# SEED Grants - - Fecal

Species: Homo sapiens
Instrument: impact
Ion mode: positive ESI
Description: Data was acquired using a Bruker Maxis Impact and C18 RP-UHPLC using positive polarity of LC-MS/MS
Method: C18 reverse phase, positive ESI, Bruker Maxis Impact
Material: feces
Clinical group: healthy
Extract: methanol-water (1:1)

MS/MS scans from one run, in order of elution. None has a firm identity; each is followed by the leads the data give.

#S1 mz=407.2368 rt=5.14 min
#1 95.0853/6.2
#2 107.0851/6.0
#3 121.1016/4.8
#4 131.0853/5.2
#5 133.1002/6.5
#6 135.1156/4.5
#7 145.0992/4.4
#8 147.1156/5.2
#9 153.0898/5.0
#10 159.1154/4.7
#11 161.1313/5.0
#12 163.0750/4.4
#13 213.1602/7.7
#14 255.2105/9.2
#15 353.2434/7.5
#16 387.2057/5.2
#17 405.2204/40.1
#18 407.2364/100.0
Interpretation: Formula candidates: C18H35N2O8+ (score 0.18, explains 87%). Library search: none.

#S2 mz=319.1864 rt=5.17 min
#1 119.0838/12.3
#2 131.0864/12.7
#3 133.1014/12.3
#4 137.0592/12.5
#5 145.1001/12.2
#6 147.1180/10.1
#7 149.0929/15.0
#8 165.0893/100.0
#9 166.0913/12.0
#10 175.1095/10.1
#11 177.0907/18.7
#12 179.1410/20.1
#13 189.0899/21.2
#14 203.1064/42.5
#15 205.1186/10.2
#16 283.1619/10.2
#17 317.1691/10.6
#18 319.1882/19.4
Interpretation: Formula candidates: C14H27N2O6+ (score 0.66, explains 88%). Top candidate: [M+H]+ of C14H26N2O6. If C14H27N2O6+: fragment formulas: 205.1186 C8H17N2O4+, 203.1064 C13H15O2+, 179.1410 C7H19N2O3+, 177.0907 C11H13O2+, 175.1095 C7H15N2O3+, 165.0893 C5H13N2O4+, 149.0929 C5H13N2O3+, 147.1180 C11H15+, 145.1001 C11H13+, 137.0592 C8H9O2+, 133.1014 C10H13+, 131.0864 C10H11+, 119.0838 C4H11N2O2+. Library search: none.

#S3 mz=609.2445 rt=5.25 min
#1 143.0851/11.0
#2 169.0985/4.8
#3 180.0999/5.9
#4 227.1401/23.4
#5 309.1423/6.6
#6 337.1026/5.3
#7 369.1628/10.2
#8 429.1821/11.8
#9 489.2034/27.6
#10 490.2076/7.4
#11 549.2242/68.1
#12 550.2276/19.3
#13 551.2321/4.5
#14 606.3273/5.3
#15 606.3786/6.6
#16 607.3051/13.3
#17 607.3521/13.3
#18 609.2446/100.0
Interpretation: Mass differences fit C2H4O2 to 549.2242, C6H12O6 to 429.1821. Formula: undetermined. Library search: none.

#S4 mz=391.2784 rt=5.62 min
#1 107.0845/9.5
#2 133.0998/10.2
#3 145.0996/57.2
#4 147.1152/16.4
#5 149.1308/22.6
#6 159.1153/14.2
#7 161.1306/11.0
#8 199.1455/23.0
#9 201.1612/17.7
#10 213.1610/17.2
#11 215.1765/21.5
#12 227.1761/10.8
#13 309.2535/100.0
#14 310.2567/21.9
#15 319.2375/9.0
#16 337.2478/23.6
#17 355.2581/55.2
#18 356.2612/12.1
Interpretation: Mass differences fit 2 H2O to 355.2581, 3 H2O to 337.2478. Formula candidates: C19H39N2O6+ (score 0.26, explains 87%). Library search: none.

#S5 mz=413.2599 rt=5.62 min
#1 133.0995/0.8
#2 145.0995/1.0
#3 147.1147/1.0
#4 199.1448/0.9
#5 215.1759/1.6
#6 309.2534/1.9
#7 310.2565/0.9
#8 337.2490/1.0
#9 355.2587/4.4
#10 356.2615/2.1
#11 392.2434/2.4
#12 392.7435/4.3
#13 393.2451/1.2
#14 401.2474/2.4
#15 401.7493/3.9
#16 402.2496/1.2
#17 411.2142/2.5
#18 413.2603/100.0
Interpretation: Best ion formula, uncertain: C24H36NaO4+. What was isolated is the M+2 isotope of that ion.

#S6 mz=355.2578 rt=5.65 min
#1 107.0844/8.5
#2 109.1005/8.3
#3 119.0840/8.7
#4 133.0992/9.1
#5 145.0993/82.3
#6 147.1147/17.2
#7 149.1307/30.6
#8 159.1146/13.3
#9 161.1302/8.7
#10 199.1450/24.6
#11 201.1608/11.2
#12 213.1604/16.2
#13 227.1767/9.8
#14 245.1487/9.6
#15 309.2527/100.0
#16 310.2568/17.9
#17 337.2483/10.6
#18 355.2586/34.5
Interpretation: Mass differences fit H2O to 337.2483, CH2O2 to 309.2527. Formula candidates: C19H35N2O4+ (score 0.76, explains 88%). Top candidate: [M+H]+ of C19H34N2O4. If C19H35N2O4+: fragments: 337.2483 C19H33N2O3+, 309.2527 C18H33N2O2+, 245.1487 C11H21N2O4+, 227.1767 C12H23N2O2+, 213.1604 C11H21N2O2+, 201.1608 C10H21N2O2+, 199.1450 C10H19N2O2+, 161.1302 C7H17N2O2+, 159.1146 C7H15N2O2+, 149.1307 C6H17N2O2+, 147.1147 C6H15N2O2+, 145.0993 C6H13N2O2+, 133.0992 C5H13N2O2+, 109.1005 C8H13+, 107.0844 C8H11+. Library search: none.

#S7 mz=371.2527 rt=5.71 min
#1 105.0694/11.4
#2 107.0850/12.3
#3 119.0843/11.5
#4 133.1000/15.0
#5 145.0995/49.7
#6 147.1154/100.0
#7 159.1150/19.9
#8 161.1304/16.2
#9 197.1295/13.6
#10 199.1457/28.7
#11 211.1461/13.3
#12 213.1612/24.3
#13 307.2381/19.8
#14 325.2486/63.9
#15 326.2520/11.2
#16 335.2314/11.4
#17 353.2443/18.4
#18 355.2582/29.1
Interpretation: Mass differences fit H2O to 353.2443, 2 H2O to 335.2314, CH2O2 to 325.2486, CH2O2 + H2O to 307.2381. Formula: undetermined. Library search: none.

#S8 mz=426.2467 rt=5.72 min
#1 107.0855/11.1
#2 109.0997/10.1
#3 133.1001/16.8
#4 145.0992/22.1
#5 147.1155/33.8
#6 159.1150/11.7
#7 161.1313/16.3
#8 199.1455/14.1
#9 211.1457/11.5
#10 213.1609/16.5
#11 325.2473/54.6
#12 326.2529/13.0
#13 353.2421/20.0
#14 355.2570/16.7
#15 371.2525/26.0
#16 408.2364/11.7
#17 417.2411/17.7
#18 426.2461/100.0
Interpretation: Best ion formula, uncertain: C22H36NO7+. A better scan would help confirm this.

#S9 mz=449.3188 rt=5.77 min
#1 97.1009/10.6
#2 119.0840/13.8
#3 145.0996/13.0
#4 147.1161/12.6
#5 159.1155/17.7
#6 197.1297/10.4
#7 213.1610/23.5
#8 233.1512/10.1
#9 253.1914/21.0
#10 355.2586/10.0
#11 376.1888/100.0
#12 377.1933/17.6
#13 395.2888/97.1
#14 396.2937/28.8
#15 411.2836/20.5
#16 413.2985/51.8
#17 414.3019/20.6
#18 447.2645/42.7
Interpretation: Mass differences fit 2 H2O to 413.2985, 3 H2O to 395.2888. Low-mass fragments fit 97.1009 C7H13+. Formula: undetermined. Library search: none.

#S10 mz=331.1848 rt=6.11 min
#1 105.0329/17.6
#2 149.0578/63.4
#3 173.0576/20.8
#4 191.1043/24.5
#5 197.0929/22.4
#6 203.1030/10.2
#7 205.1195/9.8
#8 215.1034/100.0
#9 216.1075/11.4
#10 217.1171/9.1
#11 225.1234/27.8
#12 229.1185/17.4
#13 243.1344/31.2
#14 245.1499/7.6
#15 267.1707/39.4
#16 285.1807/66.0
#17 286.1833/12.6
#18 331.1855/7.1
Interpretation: Mass differences fit CH2O2 to 285.1807, CH2O2 + H2O to 267.1707. Formula: undetermined. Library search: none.

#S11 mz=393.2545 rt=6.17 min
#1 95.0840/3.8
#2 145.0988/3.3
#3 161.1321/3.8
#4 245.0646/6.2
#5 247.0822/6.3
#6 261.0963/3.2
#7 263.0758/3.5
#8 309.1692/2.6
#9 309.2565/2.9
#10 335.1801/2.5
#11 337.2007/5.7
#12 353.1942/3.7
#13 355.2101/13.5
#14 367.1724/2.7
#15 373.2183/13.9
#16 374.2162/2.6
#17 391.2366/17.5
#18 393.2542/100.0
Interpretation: Formula: undetermined. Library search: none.

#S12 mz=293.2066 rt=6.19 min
#1 81.0329/6.4
#2 81.0693/9.8
#3 95.0488/31.8
#4 95.0858/15.6 <C7H11+>
#5 105.0687/9.7
#6 107.0502/7.2 <C7H7O+>
#7 109.0641/6.1
#8 121.0644/9.3
#9 121.1001/7.4
#10 133.1006/9.1
#11 135.1157/6.5
#12 145.1013/6.8 <C11H13+>
#13 149.0941/7.8 <C8H14NaO+>
#14 151.1095/69.8 <C8H16NaO+>
#15 152.1120/8.9
#16 163.1085/11.9 <C9H16NaO+>
#17 165.1255/8.5 <C9H18NaO+>
#18 293.2071/100.0 <C16H30NaO3+ (precursor)>
Interpretation: Best ion formula, uncertain: C16H30NaO3+. A better scan would help confirm this.

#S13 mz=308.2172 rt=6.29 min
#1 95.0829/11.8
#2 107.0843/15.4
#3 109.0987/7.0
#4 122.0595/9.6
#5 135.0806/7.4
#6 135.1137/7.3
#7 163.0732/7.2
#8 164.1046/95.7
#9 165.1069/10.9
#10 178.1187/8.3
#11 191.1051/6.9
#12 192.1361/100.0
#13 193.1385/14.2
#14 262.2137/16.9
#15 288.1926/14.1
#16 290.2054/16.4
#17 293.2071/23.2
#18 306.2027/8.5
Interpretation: Mass differences fit H2O to 290.2054, CH2O2 to 262.2137. Formula: undetermined. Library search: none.

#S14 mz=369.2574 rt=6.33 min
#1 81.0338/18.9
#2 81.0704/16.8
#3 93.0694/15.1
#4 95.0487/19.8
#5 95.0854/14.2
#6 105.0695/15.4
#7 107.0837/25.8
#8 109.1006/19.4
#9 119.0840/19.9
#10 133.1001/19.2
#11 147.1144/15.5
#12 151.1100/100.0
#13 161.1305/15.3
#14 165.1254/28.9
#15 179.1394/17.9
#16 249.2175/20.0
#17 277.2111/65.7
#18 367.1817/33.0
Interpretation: Formula: undetermined. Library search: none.

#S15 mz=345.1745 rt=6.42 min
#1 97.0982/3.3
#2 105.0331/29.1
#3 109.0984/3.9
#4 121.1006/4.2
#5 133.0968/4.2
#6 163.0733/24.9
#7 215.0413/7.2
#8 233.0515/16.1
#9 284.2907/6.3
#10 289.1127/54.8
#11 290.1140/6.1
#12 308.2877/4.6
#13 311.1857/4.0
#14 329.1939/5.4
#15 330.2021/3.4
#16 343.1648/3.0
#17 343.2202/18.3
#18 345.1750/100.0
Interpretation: Mass differences fit C4H8 to 289.1127. Formula: undetermined. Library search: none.

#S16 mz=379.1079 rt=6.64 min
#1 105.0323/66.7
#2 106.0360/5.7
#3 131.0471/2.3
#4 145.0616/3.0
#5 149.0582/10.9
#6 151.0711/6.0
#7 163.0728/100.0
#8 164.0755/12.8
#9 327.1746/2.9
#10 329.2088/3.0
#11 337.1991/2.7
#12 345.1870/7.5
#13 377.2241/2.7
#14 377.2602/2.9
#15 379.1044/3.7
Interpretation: Formula candidates: C16H19N4O5S+ (score 0.22, explains 69%). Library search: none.

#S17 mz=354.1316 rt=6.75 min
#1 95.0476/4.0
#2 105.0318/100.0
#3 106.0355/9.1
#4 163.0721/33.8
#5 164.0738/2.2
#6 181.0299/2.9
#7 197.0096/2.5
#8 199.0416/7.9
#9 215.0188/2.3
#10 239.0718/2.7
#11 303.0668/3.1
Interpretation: Formula candidates: C18H21NNaO5+ (score 0.08, explains 75%). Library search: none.

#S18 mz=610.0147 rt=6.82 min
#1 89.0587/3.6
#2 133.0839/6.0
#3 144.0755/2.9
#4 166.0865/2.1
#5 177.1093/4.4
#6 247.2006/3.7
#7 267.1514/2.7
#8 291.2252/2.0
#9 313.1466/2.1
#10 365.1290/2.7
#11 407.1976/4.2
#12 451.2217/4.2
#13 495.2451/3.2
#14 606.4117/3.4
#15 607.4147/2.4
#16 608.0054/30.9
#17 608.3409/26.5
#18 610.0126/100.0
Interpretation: Low-mass fragments fit 144.0755 C5H10N3O2+, 89.0587 C4H9O2+. Formula: undetermined. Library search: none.

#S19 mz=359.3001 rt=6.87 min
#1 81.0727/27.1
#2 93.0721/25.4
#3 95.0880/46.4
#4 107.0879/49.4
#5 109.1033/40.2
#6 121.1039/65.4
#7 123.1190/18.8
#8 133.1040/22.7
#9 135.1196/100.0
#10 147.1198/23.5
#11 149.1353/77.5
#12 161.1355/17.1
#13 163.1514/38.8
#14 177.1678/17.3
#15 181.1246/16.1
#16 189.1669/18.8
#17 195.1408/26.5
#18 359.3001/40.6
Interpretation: Low-mass fragments fit 123.1190 C9H15+, 109.1033 C8H13+, 93.0721 C7H9+. Formula: undetermined. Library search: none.

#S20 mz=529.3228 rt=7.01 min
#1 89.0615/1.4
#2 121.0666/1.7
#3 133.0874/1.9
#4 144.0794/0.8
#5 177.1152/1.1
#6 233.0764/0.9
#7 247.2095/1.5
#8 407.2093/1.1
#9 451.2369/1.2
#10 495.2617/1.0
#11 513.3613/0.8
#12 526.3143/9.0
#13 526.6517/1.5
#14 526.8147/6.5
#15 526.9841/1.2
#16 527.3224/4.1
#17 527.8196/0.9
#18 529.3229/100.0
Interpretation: Best ion formula, uncertain: C26H51NaO7P+. Another ion of the same compound would help confirm this.

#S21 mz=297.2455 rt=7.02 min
#1 67.0565/7.7
#2 79.0562/8.6 <C6H7+>
#3 81.0714/26.1 <C6H9+>
#4 83.0871/7.6 <C6H11+>
#5 93.0713/12.9 <C7H9+>
#6 95.0874/42.3 <C7H11+>
#7 107.0875/10.1 <C8H11+>
#8 109.1028/24.4 <C8H13+>
#9 121.1026/13.3 <C9H13+>
#10 123.1183/10.1 <C9H15+>
#11 135.1191/14.8 <C10H15+>
#12 153.1295/6.6 <C10H17O+>
#13 155.1458/14.8
#14 169.1249/69.3 <C10H17O2+>
#15 169.1613/30.2 <C11H21O+>
#16 183.1406/100.0 <C11H19O2+>
#17 184.1432/7.8
#18 251.2395/15.4 <C17H31O+ loss of CH2O2>
Interpretation: Best ion formula, uncertain: C18H33O3+.

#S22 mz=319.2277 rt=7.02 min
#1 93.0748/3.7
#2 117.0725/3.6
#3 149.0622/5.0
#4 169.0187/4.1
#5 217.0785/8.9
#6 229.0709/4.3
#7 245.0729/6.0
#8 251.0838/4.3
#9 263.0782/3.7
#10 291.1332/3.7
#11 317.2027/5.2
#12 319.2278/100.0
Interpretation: Best ion formula, uncertain: C20H31O3+. A better scan would help confirm this.

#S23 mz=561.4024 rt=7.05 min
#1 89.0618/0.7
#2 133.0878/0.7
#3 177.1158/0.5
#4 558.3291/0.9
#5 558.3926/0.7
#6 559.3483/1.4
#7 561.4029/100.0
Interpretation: Best ion formula, uncertain: C28H58NaO9+. A better scan would help confirm this.

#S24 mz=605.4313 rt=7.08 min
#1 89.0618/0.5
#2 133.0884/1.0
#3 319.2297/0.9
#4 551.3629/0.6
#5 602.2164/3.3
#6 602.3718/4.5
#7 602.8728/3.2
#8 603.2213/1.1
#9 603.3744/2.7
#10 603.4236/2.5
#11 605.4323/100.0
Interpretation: Best ion formula, uncertain: C30H62NaO10+. A better scan would help confirm this.

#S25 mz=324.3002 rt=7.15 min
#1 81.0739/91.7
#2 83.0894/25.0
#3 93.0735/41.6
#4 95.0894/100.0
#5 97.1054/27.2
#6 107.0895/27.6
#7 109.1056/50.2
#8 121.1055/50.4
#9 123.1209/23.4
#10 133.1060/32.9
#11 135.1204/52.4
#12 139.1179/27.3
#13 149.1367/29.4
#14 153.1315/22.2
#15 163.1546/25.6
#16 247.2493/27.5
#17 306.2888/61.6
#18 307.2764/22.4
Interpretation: Mass differences fit NH3 to 307.2764, H2O to 306.2888. Formula: undetermined. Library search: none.
